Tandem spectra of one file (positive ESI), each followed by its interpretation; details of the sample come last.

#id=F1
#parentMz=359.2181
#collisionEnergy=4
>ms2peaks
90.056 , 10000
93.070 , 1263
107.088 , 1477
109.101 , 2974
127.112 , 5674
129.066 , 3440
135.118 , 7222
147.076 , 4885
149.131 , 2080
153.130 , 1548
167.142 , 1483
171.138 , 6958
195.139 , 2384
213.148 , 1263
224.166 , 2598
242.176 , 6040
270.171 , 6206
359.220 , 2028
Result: Tentative composition C17H31N2O6+. Likely class: Carboxylic acids and derivatives. Estimated probability 0.80.
Chance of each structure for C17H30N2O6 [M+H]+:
- 10% COC(=O)CNC(=O)CCCCCCCCCCC(=O)NCC(=O)O
- 90% other

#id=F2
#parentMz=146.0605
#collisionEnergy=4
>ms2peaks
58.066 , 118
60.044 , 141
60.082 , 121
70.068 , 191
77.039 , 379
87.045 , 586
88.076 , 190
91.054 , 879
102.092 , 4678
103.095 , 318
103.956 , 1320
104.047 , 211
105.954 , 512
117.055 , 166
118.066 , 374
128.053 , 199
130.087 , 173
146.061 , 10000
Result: Tentative composition C9H8NO+.

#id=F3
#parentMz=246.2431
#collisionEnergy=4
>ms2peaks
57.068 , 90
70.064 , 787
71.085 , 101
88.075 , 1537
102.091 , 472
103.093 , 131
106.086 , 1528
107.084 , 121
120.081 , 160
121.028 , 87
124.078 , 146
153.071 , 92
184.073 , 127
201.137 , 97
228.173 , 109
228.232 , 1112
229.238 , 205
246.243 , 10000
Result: Precursor loses H2O to 228.232. Tentative composition C14H32NO2+. The call may need more than this one scan. Estimated probability 0.61.

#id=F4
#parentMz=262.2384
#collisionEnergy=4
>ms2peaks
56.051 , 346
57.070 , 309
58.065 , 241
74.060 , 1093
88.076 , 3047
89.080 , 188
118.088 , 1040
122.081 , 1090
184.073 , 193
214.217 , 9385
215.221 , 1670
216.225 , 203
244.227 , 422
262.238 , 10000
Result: C14H32NO3+; most likely C14H31NO3 as [M+H]+. No structure assigned. Estimated probability 0.81.
Chance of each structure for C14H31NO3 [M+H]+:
- 35% N,N-bis(2-hydroxyethyl)decan-1-amine oxide, CCCCCCCCCC[N+]([O-])(CCO)CCO
- 65% other

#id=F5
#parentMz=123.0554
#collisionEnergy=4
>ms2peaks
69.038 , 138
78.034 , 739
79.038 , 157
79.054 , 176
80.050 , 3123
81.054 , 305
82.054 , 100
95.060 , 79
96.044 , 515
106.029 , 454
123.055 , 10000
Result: Precursor loses NH3 to 106.029, HCN to 96.044, HNCO to 80.050, CH3NO to 78.034. Likely Nicotinamide, NC(=O)c1cccnc1 (C6H6N2O, [M+H]+). Likely class: Pyridines and derivatives. Estimated probability 0.89.
Chance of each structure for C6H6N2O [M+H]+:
- 89% Nicotinamide, NC(=O)c1cccnc1
- 11% other

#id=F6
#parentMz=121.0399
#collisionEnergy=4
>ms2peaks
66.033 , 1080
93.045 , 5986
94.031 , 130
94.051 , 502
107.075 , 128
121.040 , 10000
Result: Precursor loses CO to 93.045. C6H5N2O+; most likely C6H4N2O as [M+H]+. No structure assigned. Estimated probability 0.78.

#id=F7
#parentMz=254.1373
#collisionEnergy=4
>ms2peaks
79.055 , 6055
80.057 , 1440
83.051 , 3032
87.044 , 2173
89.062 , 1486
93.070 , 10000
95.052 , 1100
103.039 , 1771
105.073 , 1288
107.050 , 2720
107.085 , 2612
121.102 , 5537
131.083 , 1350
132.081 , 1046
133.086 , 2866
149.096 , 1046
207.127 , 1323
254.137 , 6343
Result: By mass alone: 133.086 C6H13O3+, 121.102 C9H13+, 93.070 C7H9+. Possible markers: 133.086 (polyethylene glycol unit).

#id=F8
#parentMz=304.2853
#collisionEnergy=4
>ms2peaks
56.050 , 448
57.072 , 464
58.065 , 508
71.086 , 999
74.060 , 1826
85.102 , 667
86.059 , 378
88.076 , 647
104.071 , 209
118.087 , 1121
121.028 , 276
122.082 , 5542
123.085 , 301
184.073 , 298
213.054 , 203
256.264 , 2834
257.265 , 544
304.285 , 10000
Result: Tentatively N,N-bis(2-hydroxyethyl)tridecan-1-amine oxide, CCCCCCCCCCCCC[N+]([O-])(CCO)CCO or a related isomer (C17H37NO3, [M+H]+). Likely class: Organonitrogen compounds. Estimated probability 0.61.
Chance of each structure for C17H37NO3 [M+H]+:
- 61% N,N-bis(2-hydroxyethyl)tridecan-1-amine oxide, CCCCCCCCCCCCC[N+]([O-])(CCO)CCO
- 39% other

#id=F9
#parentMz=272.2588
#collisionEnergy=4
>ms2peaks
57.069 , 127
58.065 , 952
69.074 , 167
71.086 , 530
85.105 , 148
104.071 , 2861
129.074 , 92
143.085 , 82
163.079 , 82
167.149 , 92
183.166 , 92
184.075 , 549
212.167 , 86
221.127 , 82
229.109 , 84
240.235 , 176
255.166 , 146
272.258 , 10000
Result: Formula candidates: C16H34NO2+ (40% of fragment height). Top candidate: [M+H]+ of C16H33NO2. If C16H34NO2+: peaks explained: 104.071 C4H10NO2+, 71.086 C5H11+, 58.065 C3H8N+, 57.069 C4H9+.

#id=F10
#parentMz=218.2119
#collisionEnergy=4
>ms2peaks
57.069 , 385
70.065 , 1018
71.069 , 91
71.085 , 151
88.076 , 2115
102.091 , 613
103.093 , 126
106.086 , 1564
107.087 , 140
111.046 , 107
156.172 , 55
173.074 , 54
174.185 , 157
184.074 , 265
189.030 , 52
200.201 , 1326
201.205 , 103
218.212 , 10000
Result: Precursor loses H2O to 200.201. [M+H]+ of C12H27NO2; best candidate, uncertain: 2-[2-hydroxyethyl(octyl)amino]ethanol, CCCCCCCCN(CCO)CCO. Likely class: Organonitrogen compounds. Estimated probability 0.59.
Chance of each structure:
- 59% 2-[2-hydroxyethyl(octyl)amino]ethanol, CCCCCCCCN(CCO)CCO as [M+H]+
- 7% Dodecanoic acid, CCCCCCCCCCCC(=O)O as [M+NH4]+
- 34% other

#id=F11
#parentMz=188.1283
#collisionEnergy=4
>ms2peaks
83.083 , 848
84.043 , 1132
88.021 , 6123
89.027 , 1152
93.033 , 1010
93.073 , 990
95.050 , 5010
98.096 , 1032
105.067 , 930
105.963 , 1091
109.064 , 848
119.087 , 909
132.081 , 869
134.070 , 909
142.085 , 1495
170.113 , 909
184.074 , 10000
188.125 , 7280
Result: Unknown.

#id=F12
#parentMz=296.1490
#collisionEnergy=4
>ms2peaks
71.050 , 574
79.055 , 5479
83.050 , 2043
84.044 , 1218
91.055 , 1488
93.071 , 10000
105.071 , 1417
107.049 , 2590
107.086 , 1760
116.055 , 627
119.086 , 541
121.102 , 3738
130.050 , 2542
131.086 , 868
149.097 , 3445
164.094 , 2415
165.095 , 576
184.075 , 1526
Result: Precursor loses C8H13NO5 to 93.071. C15H22NO5+; most likely C15H21NO5 as [M+H]+. No structure assigned. Likely class: Carboxylic acids and derivatives. Estimated probability 0.88.

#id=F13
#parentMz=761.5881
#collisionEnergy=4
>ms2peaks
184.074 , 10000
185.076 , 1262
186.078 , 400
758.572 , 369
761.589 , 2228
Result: Probably PC 34:1, C42H82NO8P, as [M+H]+. What was isolated is the M+1 isotope of that ion. Estimated probability 0.79.

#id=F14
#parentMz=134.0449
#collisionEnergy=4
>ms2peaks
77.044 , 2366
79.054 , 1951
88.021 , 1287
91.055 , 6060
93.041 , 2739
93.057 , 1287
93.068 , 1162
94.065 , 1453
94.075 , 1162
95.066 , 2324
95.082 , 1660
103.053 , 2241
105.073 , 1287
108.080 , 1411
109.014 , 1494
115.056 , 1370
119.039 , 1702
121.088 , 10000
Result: Tentative composition C4H8NO4+. Some main peaks are unassigned, so the spectrum may be mixed.

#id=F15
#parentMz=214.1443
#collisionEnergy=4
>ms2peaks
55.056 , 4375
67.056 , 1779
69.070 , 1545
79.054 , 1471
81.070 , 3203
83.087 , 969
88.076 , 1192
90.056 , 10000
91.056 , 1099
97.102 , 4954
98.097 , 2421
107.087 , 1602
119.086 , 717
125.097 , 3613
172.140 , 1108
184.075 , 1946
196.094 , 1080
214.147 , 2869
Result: Fragment formulas: 125.097 C8H13O+, 97.102 C7H13+, 90.056 C3H8NO2+. C11H20NO3+; most likely C11H19NO3 as [M+H]+. No structure assigned. Likely class: Carboxylic acids and derivatives. Estimated probability 0.76.
